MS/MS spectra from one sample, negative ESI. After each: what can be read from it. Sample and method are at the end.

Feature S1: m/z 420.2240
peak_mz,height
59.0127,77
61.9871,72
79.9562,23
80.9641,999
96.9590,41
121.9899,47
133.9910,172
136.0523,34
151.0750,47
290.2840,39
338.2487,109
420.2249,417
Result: Small ions: 59.0127 C2H3O2-. Formula candidates: C20H38NO4S2-, score 0.10. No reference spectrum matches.

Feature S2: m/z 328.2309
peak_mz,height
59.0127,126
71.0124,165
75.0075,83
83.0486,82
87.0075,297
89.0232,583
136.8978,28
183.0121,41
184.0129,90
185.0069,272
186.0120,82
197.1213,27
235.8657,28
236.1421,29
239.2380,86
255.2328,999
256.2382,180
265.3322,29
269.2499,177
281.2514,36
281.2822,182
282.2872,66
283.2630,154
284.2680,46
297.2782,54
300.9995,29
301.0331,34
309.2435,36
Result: Small ions: 89.0232 C3H5O3-, 87.0075 C3H3O3-, 75.0075 C2H3O3-, 59.0127 C2H3O2-. No formula scored well. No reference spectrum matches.

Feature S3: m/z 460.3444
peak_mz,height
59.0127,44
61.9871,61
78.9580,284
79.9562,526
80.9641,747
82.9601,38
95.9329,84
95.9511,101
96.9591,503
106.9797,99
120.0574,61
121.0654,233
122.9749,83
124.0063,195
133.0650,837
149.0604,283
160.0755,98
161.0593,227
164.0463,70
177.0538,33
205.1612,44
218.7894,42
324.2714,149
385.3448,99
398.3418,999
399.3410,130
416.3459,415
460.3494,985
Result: Formula candidates: C25H50NO4S-, score 0.52. Top candidate: [M-H]- of C25H51NO4S. If C25H50NO4S-: fragments: 398.3418 C24H48NOS-, 324.2714 C20H38NS-, 205.1612 C11H25OS-, 161.0593 C10H9O2-, 160.0755 C10H10NO-, 149.0604 C9H9O2-, 133.0650 C9H9O-, 124.0063 C2H6NO3S-, 122.9749 C2H3O4S-, 121.0654 C8H9O-, 106.9797 C2H3O3S-, 96.9591 HO4S-, 80.9641 HO3S-, 59.0127 C2H3O2-. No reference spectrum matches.

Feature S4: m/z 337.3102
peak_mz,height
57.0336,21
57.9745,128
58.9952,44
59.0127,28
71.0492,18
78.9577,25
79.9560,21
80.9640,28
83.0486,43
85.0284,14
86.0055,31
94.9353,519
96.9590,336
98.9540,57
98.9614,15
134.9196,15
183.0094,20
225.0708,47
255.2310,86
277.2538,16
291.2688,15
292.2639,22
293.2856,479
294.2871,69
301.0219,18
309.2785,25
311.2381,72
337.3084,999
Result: Ion C22H41O2-, likely [M-H]- of C22H42O2; structure open.

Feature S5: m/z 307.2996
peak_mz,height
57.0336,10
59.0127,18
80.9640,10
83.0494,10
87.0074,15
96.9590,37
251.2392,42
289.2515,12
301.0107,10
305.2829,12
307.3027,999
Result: Small ions: 87.0074 C3H3O3-, 83.0494 C5H7O-, 59.0127 C2H3O2-, 57.0336 C3H5O-. No formula scored well. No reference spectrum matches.

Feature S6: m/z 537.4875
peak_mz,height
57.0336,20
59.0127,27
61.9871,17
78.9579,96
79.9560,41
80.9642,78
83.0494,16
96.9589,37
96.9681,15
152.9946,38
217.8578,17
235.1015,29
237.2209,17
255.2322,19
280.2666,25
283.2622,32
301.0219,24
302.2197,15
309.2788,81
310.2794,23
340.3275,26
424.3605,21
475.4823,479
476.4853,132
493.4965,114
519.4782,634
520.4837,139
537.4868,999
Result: Ion C34H65O4-, likely [M-H]- of C34H66O4; structure open.

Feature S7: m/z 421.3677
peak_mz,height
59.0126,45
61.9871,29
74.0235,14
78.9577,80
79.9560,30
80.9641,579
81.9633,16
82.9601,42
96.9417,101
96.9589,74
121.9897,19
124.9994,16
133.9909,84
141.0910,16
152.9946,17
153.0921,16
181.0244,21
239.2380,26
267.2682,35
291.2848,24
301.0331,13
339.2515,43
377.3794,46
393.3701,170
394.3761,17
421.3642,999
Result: Ion formula C27H49O3-; adduct and structure open.

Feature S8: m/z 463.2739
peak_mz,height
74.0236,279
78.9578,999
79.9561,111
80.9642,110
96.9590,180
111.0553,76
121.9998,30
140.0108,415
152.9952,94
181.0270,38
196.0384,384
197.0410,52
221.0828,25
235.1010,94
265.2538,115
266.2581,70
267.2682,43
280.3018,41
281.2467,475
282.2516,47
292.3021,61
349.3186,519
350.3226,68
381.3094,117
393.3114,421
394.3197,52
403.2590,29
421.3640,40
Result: Small ions: 111.0553 C5H7N2O-, 74.0236 C2H4NO2-. No formula scored well. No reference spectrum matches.

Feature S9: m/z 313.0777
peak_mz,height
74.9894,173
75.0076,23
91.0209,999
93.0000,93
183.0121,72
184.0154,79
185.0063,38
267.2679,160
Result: Formula candidates: C14H18ClN2O2S-, score 0.12. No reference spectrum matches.

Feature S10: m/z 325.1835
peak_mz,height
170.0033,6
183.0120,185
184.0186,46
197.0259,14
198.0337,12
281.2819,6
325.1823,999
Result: Ion formula C18H29O3S-; adduct and structure open.

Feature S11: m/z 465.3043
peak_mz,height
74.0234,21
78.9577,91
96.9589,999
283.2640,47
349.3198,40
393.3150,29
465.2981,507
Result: Formula candidates: C27H45O4S-, score 0.55. Top candidate: [M-H]- of C27H46O4S. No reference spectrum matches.

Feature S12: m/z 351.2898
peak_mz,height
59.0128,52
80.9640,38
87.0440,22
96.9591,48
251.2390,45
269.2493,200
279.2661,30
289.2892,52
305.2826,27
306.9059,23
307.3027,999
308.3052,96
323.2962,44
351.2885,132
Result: Ion C22H39O3-, likely [M-H]- of C22H40O3; structure open.

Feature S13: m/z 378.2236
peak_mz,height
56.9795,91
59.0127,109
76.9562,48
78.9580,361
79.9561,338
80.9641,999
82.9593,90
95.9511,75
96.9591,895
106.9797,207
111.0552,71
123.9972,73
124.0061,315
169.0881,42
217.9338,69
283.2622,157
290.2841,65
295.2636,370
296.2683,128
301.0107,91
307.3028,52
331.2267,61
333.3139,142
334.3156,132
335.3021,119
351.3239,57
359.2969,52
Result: Small ions: 111.0552 C5H7N2O-, 59.0127 C2H3O2-. No formula scored well. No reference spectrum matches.

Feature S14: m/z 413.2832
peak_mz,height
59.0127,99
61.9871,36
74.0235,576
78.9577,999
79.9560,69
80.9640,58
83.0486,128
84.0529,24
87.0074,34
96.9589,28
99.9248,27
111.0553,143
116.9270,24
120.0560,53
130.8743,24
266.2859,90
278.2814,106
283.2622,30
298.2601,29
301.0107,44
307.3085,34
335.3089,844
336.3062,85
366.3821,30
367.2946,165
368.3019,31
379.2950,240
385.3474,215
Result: Small ions: 120.0560 C6H6N3-, 111.0553 C5H7N2O-, 74.0235 C2H4NO2-, 59.0127 C2H3O2-. No formula scored well. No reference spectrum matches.

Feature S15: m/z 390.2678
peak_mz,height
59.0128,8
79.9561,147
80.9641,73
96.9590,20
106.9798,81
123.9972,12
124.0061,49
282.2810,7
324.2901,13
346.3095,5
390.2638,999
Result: [M-H]- of C20H41NO4S; a weak lead is Tau-C18:0, CCCCCCCCCCCCCCCCCC(=O)NCCS(=O)(=O)O or something close to it. Estimated probability 0.59.
Possible structures for C20H41NO4S [M-H]- (probability): Tau-C18:0, CCCCCCCCCCCCCCCCCC(=O)NCCS(=O)(=O)O (59%) | something else (41%)
Annotated peaks: 59.0128: C2H3O2- | 80.9641: HO3S- | 96.9590: HO4S- | 106.9798: C2H3O3S- | 124.0061: C2H6NO3S- | 390.2638: C20H40NO4S- (precursor)

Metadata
Source given for the study: Rattus norvegicus
Instrument: Thermo Q Exactive HF-X Orbitrap
Method: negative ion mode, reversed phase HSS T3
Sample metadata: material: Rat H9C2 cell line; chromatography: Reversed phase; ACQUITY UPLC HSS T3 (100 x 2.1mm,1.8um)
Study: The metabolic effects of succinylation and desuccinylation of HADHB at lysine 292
